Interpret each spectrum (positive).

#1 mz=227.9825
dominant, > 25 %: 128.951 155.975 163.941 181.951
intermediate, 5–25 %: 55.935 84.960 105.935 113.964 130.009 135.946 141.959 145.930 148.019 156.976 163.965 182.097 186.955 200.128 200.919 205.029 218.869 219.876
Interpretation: Likely inorganic or metal-containing ion. It comes off at 0.6 min.

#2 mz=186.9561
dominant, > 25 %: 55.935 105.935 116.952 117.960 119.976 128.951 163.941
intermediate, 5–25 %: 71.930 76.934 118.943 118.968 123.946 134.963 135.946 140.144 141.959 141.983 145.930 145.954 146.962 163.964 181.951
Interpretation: Likely inorganic or metal-containing ion. It comes off at 0.6 min.

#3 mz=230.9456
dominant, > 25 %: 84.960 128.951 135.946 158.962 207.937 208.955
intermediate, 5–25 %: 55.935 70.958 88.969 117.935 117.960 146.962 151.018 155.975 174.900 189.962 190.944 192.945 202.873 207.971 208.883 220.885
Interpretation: Best ion formula, uncertain: C5H5Cl2O6+. It comes off at 0.6 min.

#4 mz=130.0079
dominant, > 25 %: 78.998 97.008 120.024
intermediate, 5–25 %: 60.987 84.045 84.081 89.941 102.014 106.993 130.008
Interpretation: Reads as aluminium adduct ion (AlC3H5NO3+). It comes off at 0.6 min.

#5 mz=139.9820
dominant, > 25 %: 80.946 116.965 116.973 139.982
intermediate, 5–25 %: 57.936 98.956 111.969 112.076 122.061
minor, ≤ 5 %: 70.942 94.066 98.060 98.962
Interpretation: Likely inorganic or metal-containing ion. It comes off at 0.6 min.

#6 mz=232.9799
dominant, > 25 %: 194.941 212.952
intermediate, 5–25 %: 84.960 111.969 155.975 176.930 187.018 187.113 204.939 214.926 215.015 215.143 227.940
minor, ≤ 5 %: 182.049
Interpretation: Likely inorganic or metal-containing ion. It comes off at 0.6 min.

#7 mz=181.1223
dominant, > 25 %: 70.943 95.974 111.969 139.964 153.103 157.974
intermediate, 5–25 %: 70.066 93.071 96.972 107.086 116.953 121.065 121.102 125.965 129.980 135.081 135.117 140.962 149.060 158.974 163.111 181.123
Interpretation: Losses from the precursor: CH2O2 to 135.117, C2H6O to 135.081, C2H4O2 to 121.102. Low-mass fragments fit 153.103 C8H13N2O+, 135.117 C10H15+, 135.081 C9H11O+, 121.102 C9H13+, 121.065 C8H9O+, 107.086 C8H11+, 93.071 C7H9+. It comes off at 0.6 min.

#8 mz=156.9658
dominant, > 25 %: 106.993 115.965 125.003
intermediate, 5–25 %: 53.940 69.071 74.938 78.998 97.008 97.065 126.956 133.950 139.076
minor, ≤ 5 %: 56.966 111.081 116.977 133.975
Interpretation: Losses from the precursor: CH2O to 126.956. It comes off at 0.6 min.

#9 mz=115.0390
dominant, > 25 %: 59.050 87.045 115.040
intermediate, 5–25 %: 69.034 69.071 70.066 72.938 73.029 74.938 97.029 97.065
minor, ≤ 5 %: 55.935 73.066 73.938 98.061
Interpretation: Losses from the precursor: CO to 87.045, CH2O2 to 69.034. Low-mass fragments fit 97.029 C5H5O2+, 87.045 C4H7O2+, 73.029 C3H5O2+, 69.034 C4H5O+. It comes off at 0.6 min.

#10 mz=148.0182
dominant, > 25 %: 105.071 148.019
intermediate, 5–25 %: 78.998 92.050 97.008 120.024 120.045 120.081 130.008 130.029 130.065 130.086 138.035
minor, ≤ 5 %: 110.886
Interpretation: Losses from the precursor: H2O to 130.008, CO to 120.024. It comes off at 0.6 min.

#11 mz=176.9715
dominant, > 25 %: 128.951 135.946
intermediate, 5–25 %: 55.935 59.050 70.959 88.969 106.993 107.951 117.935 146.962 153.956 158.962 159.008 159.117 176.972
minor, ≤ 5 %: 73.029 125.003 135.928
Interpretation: Likely inorganic or metal-containing ion. It comes off at 0.6 min.

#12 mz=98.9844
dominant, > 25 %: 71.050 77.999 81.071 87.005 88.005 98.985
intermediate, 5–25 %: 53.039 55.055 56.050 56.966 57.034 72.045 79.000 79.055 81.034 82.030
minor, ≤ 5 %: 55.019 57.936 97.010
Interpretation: Unknown. It comes off at 0.6 min.

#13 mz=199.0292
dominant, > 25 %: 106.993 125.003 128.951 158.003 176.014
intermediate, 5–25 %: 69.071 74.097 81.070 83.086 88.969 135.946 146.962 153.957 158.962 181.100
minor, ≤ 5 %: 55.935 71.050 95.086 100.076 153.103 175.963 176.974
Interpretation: No annotation. It comes off at 0.6 min.

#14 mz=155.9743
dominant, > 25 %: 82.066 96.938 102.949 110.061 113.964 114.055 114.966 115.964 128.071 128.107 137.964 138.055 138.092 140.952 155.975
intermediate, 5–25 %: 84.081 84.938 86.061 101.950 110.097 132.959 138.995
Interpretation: Losses from the precursor: H2O to 137.964, C2H2O to 113.964. It comes off at 0.6 min.

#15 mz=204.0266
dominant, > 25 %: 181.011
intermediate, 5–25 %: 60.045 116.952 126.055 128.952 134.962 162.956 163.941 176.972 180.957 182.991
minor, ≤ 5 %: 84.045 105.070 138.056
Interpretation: Low-mass fragments fit 60.045 C2H6NO+. It comes off at 0.7 min.

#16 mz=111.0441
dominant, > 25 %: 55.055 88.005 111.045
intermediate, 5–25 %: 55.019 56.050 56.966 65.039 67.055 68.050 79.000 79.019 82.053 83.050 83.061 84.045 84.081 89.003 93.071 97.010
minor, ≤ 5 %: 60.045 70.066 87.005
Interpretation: Likely formula C6H6O2 ([M+H]+, ion C6H7O2+). It comes off at 0.7 min.

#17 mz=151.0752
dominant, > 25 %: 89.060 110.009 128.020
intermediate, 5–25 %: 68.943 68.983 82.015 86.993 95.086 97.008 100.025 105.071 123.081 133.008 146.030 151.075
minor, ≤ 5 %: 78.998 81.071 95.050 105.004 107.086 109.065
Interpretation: Likely formula C9H10O2 ([M+H]+, ion C9H11O2+). Some main peaks are unassigned, so the spectrum may be mixed. It comes off at 0.7 min.

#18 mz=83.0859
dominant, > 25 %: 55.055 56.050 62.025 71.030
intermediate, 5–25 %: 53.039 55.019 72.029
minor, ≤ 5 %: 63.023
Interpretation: Losses from the precursor: C2H4 to 55.055. Low-mass fragments fit 53.039 C4H5+. It comes off at 0.7 min.

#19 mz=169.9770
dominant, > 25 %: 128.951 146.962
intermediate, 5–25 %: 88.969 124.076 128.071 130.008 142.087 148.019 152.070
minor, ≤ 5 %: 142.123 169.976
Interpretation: Likely inorganic or metal-containing ion. It comes off at 0.7 min.

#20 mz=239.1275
dominant, > 25 %: 89.060 [C4H9O2+] 133.087 [C6H13O3+]
intermediate, 5–25 %: 57.071 [C4H9+] 67.055 [C5H7+] 69.070 [C5H9+] 81.071 [C6H9+] 83.087 [C6H11+] 84.960 95.086 [C7H11+] 109.101 [C8H13+] 117.960 133.066 [C9H9O+] 133.097 155.975 164.070 194.967 234.990
minor, ≤ 5 %: 216.980 235.050
Interpretation: Best ion formula, uncertain: C13H19O4+. This spectrum alone may not be enough to confirm it. It comes off at 0.8 min.

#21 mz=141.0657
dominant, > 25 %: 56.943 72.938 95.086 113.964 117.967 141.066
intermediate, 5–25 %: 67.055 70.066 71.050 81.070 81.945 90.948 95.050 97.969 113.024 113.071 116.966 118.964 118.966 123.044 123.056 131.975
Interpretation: Best ion formula, uncertain: C6H9N2O2+. Some main peaks are unassigned, so the spectrum may be mixed. It comes off at 0.8 min.

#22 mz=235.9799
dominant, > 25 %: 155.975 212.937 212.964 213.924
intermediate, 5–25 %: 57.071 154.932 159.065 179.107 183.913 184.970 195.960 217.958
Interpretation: Likely inorganic or metal-containing ion. It comes off at 0.8 min.

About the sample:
Source given for the study: cereal vinegar sediment (food)
MS platform: Q Exactive HF-X
Study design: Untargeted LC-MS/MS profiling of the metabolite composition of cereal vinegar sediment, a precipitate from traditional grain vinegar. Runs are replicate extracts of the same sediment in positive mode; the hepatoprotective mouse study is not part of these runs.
Method: positive mode, HSS T3, Q Exactive HF-X
Material: cereal vinegar sediment
Extract: 80% methanol
Study: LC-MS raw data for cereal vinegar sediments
Tags: cereal vinegar sediment, LC-MS
